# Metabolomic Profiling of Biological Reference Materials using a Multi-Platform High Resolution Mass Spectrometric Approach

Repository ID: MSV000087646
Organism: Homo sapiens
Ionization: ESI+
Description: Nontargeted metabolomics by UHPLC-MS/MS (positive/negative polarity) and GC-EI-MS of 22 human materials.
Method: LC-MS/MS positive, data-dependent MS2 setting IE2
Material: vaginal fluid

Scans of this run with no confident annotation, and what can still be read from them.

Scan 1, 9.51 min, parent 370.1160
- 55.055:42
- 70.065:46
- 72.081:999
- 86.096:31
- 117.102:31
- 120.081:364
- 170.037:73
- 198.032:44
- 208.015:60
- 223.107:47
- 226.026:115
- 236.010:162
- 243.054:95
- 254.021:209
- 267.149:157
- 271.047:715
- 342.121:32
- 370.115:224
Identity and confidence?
Best ion formula, uncertain: C16H21ClN3O5+. (p = 0.66).
Assigned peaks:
- 55.055: C4H7+
- 70.065: C4H8N+
- 72.081: C4H10N+
- 120.081: C8H10N+
- 170.037: C8H9ClNO+
- 198.032: C9H9ClNO2+ (C7H12N2O3 lost)
- 208.015: C10H7ClNO2+ (C6H14N2O3 lost)
- 223.107: C11H15N2O3+ (C5H6ClNO2 lost)
- 226.026: C10H9ClNO3+ (C6H12N2O2 lost)
- 236.010: C11H7ClNO3+ (C5H14N2O2 lost)
- 243.054: C10H12ClN2O3+ (C6H9NO2 lost)
- 254.021: C11H9ClNO4+ (C5H12N2O lost)
- 271.047: C11H12ClN2O4+ (C5H9NO lost)
- 370.115: C16H21ClN3O5+ (precursor)

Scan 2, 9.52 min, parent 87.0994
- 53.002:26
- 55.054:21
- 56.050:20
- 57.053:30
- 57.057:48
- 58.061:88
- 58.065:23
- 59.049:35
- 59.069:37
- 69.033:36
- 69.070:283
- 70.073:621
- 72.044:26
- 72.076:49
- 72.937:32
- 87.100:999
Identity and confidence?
Best ion formula, uncertain: C5H12N+. The selected precursor is its M+1 isotope peak.

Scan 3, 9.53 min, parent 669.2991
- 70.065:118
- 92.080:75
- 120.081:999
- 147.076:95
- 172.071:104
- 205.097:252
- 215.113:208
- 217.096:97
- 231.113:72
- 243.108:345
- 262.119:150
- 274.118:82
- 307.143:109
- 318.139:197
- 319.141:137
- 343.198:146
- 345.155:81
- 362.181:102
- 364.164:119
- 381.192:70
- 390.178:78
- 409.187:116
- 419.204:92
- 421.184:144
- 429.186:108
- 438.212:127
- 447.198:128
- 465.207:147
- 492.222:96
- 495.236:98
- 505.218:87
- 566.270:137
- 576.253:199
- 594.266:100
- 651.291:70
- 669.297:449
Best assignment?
Likely formula C31H40N8O9 ([M+H]+, ion C31H41N8O9+). Likely class: Polypeptides. (p = 0.88).
Assigned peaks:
- 70.065: C4H8N+
- 120.081: C8H10N+
- 147.076: C5H11N2O3+
- 172.071: C6H10N3O3+
- 205.097: C11H13N2O2+
- 215.113: C8H15N4O3+
- 217.096: C12H13N2O2+
- 231.113: C13H15N2O2+
- 243.108: C9H15N4O4+
- 262.119: C13H16N3O3+
- 274.118: C14H16N3O3+
- 307.143: C19H19N2O2+
- 364.164: C21H22N3O3+
- 381.192: C21H25N4O3+
- 390.178: C18H24N5O5+
- 419.204: C19H27N6O5+
- 429.186: C19H29N2O9+
- 447.198: C20H27N6O6+
- 566.270: C28H36N7O6+ (C3H5NO3 lost)
- 576.253: C26H36N6O9+•
- 594.266: C29H36N7O7+ (C2H5NO2 lost)
- 669.297: C31H41N8O9+ (precursor)

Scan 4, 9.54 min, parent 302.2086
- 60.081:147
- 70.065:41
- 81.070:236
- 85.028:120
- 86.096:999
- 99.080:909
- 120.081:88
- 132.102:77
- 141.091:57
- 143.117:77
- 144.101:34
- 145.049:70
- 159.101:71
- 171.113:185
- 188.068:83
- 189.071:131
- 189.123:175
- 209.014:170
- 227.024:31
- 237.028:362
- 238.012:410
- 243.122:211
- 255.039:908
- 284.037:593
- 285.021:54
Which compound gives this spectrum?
By mass alone: 171.113 C8H15N2O2+, 159.101 C8H15O3+, 145.049 C6H9O4+, 143.117 C7H15N2O+, 141.091 C8H13O2+, 132.102 C6H14NO2+, 120.081 C8H10N+, 99.080 C6H11O+, 86.096 C5H12N+, 85.028 C4H5O2+, 81.070 C6H9+, 60.081 C3H10N+. Possible markers: 86.096 (leucine or isoleucine immonium). Formula: undetermined. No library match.

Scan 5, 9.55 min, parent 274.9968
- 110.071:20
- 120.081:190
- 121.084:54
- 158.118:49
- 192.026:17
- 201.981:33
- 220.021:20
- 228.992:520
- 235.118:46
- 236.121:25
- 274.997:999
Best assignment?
Losses from the precursor: CH2O2 to 228.992. Formula: undetermined. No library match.

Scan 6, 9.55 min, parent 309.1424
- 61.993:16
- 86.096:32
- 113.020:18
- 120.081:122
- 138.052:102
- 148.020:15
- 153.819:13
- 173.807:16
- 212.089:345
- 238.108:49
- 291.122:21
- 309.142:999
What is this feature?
Best ion formula, uncertain: C13H22N2NaO5+. (p = 0.66).
Assigned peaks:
- 86.096: C5H12N+
- 113.020: C3H6NaO3+ (C10H16N2O2 lost)
- 120.081: C8H10N+ (C5H12NNaO5 lost)
- 138.052: C5H9NNaO2+ (C8H13NO3 lost)
- 212.089: C8H15NNaO4+ (C5H7NO lost)
- 309.142: C13H22N2NaO5+ (precursor)

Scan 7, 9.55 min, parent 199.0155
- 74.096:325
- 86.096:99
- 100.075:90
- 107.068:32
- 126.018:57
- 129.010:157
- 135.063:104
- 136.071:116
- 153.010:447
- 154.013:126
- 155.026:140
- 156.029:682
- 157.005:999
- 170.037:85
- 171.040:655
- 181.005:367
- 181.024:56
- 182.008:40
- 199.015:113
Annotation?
Likely formula C9H7ClO3 ([M+H]+, ion C9H8ClO3+). (p = 0.78).
Assigned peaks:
- 129.010: C6H6ClO+ (C3H2O2 lost)
- 153.010: C8H6ClO+ (CH2O2 lost)
- 155.026: C8H8ClO+ (CO2 lost)
- 157.005: C7H6ClO2+ (C2H2O lost)
- 181.005: C9H6ClO2+ (H2O lost)
- 199.015: C9H8ClO3+ (precursor)

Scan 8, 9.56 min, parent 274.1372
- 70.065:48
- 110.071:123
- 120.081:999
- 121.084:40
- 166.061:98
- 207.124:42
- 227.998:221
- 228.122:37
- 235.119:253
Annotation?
By mass alone: 120.081 C8H10N+, 110.071 C5H8N3+. Possible markers: 120.081 (phenylalanine immonium). Formula: undetermined. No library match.

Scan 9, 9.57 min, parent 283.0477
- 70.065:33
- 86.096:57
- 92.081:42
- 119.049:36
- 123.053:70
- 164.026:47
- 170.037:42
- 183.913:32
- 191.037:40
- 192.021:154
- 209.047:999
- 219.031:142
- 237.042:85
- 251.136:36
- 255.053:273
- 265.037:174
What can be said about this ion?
Likely formula C12H11ClN2O4 ([M+H]+, ion C12H12ClN2O4+). (p = 0.73).
Assigned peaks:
- 164.026: C9H7ClN+ (C3H5NO4 lost)
- 170.037: C8H9ClNO+ (C4H3NO3 lost)
- 192.021: C10H7ClNO+ (C2H5NO3 lost)
- 209.047: C10H10ClN2O+ (C2H2O3 lost)
- 219.031: C11H8ClN2O+ (CH2O2 + H2O lost)
- 237.042: C11H10ClN2O2+ (CH2O2 lost)
- 255.053: C11H12ClN2O3+ (CO lost)
- 265.037: C12H10ClN2O3+ (H2O lost)

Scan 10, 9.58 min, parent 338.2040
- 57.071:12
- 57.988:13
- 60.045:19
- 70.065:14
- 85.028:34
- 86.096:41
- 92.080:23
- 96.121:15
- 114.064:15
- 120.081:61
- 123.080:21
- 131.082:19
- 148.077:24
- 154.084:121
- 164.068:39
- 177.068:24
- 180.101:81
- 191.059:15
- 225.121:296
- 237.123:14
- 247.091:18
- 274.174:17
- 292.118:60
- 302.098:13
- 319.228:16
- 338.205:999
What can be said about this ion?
Best ion formula, uncertain: C15H29N3NaO4+. Another ion of the same compound would help confirm this. (p = 0.69).
Assigned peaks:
- 60.045: C2H6NO+
- 70.065: C4H8N+
- 85.028: C4H5O2+
- 86.096: C5H12N+
- 120.081: C8H10N+
- 123.080: C8H11O+
- 131.082: C5H11N2O2+
- 154.084: C6H13NNaO2+ (C9H16N2O2 lost)
- 164.068: C7H11NNaO2+ (C8H18N2O2 lost)
- 180.101: C10H14NO2+ (C5H15N2NaO2 lost)
- 225.121: C9H18N2NaO3+ (C6H11NO lost)
- 237.123: C12H17N2O3+ (C3H12NNaO lost)
- 274.174: C10H25N3NaO4+ (C5H4 lost)
- 338.205: C15H29N3NaO4+ (precursor)

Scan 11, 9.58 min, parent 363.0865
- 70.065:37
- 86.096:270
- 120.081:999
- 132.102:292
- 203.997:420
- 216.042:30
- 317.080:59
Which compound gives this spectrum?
Likely formula C15H20Cl2N2O4 ([M+H]+, ion C15H21Cl2N2O4+). (p = 0.79).
Assigned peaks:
- 86.096: C5H12N+
- 120.081: C8H10N+
- 132.102: C6H14NO2+
- 203.997: C8H8Cl2NO+ (C7H13NO3 lost)

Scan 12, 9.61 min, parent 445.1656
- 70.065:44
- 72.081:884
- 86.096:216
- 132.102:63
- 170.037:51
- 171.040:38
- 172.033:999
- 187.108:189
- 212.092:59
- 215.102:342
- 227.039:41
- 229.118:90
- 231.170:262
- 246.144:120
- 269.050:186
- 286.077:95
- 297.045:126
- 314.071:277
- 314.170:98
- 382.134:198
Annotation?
By mass alone: 132.102 C6H14NO2+, 86.096 C5H12N+, 72.081 C4H10N+. Possible markers: 86.096 (leucine or isoleucine immonium). Formula: undetermined. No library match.

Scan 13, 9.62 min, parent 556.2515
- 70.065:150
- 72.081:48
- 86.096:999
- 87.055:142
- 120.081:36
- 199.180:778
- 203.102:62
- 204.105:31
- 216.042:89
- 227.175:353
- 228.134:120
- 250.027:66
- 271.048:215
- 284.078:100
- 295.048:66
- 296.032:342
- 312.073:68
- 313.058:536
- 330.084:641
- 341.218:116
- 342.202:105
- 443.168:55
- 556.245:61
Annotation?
By mass alone: 87.055 C3H7N2O+, 86.096 C5H12N+, 70.065 C4H8N+. Possible markers: 86.096 (leucine or isoleucine immonium), 70.065 (proline immonium). Formula: undetermined. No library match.

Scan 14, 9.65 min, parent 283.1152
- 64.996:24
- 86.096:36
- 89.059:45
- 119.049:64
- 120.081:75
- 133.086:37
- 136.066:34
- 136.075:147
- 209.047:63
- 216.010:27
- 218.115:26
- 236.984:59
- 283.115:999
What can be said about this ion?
By mass alone: 136.075 C8H10NO+, 133.086 C6H13O3+, 120.081 C8H10N+, 89.059 C4H9O2+, 86.096 C5H12N+. Possible markers: 136.075 (tyrosine immonium), 133.086 (polyethylene glycol unit), 120.081 (phenylalanine immonium). Formula: undetermined. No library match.

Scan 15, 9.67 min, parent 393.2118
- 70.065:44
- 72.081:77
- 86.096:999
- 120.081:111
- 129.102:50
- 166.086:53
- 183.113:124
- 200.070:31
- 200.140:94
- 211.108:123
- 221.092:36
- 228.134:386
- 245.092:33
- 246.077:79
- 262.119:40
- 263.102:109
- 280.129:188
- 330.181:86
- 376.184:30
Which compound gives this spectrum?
Tentatively Leu-Asn-Phe, CC(C)CC(N)C(=O)NC(CC(N)=O)C(=O)NC(Cc1ccccc1)C(=O)O or a related isomer (C19H28N4O5, [M+H]+). (p = 0.52).
Assigned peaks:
- 70.065: C4H8N+
- 72.081: C4H10N+
- 86.096: C5H12N+
- 120.081: C8H10N+
- 129.102: C6H13N2O+
- 166.086: C9H12NO2+
- 183.113: C9H15N2O2+
- 200.140: C9H18N3O2+ (C10H11NO3 lost)
- 211.108: C10H15N2O3+ (C9H14N2O2 lost)
- 228.134: C10H18N3O3+ (C9H11NO2 lost)
- 246.077: C13H12NO4+ (C6H17N3O lost)
- 263.102: C13H15N2O4+ (C6H14N2O lost)
- 280.129: C13H18N3O4+ (C6H11NO lost)
- 330.181: C18H24N3O3+ (CH5NO2 lost)
Possible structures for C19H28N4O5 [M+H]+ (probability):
- Leu-Asn-Phe, CC(C)CC(N)C(=O)NC(CC(N)=O)C(=O)NC(Cc1ccccc1)C(=O)O: 30%
- Ile-Asn-Phe, CCC(C)C(N)C(=O)NC(CC(N)=O)C(=O)NC(Cc1ccccc1)C(=O)O: 10%
- other: 60%

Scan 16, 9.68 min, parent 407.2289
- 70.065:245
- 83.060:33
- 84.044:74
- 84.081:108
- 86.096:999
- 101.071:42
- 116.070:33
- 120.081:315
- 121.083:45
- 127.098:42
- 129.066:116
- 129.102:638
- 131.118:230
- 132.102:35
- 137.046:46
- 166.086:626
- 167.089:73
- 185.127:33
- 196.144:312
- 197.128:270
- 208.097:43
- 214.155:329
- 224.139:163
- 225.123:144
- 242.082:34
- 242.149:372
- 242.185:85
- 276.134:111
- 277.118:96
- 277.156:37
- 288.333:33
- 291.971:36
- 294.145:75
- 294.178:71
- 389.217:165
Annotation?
Tentatively Gln-Ile-Phe, CCC(C)C(NC(=O)C(N)CCC(N)=O)C(=O)NC(Cc1ccccc1)C(=O)O or a related isomer (C20H30N4O5, [M+H]+). Likely class: Polypeptides. (p = 0.52).
Assigned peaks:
- 70.065: C4H8N+
- 84.044: C4H6NO+
- 84.081: C5H10N+
- 86.096: C5H12N+
- 101.071: C4H9N2O+
- 120.081: C8H10N+
- 127.098: C5H11N4+
- 129.066: C5H9N2O2+
- 129.102: C6H13N2O+
- 131.118: C6H15N2O+
- 137.046: C5H5N4O+
- 166.086: C9H12NO2+
- 196.144: C10H18N3O+
- 197.128: C10H17N2O2+
- 208.097: C11H14NO3+ (C9H17N3O2 lost)
- 214.155: C10H20N3O2+ (C10H11NO3 lost)
- 224.139: C11H18N3O2+ (C9H13NO3 lost)
- 225.123: C11H17N2O3+ (C9H14N2O2 lost)
- 242.149: C11H20N3O3+ (C9H11NO2 lost)
- 242.185: C12H24N3O2+ (C8H7NO3 lost)
- 276.134: C14H18N3O3+ (C6H13NO2 lost)
- 277.118: C14H17N2O4+ (C6H14N2O lost)
- 294.145: C14H20N3O4+ (C6H11NO lost)
- 389.217: C20H29N4O4+ (H2O lost)
Possible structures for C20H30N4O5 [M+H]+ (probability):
- Gln-Ile-Phe, CCC(C)C(NC(=O)C(N)CCC(N)=O)C(=O)NC(Cc1ccccc1)C(=O)O: 26%
- Gln-Leu-Phe, CC(C)CC(NC(=O)C(N)CCC(N)=O)C(=O)NC(Cc1ccccc1)C(=O)O: 8%
- other: 66%
